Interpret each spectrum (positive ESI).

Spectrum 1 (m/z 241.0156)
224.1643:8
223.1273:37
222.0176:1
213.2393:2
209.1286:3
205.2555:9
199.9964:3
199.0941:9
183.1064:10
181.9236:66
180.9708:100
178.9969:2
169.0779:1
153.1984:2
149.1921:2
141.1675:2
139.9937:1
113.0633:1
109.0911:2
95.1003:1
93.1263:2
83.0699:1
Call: Likely inorganic or metal-containing ion. (p = 0.80). Eluted at 5060 s.

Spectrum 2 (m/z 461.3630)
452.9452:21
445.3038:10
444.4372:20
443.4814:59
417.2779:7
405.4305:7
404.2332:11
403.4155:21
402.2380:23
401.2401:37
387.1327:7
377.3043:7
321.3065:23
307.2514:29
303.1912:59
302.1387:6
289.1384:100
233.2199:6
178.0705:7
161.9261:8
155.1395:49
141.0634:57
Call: Best ion formula, uncertain: C29H49O4+. This scan alone may not settle the call. Some main peaks are unassigned, so the spectrum may be mixed. Eluted at 5059 s.

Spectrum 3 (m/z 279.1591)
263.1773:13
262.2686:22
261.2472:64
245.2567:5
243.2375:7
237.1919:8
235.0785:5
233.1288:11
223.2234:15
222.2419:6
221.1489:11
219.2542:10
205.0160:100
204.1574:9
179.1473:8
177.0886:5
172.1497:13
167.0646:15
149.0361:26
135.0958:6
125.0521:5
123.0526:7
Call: Composition C16H23O4+; not identified further. This scan alone may not settle the call. Some main peaks are unassigned, so the spectrum may be mixed. Eluted at 5076 s.

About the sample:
Sample origin: Homo sapiens
MS platform: LTQ Orbitrap Velos
Study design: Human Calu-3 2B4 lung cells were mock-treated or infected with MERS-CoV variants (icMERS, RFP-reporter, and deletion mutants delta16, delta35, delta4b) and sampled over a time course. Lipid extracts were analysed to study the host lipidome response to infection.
Run details: material: Calu-3 2B4 cells; method: lipidomics, positive mode; treatment: MERS-CoV delta16 mutant infection; time: 18 hours
Data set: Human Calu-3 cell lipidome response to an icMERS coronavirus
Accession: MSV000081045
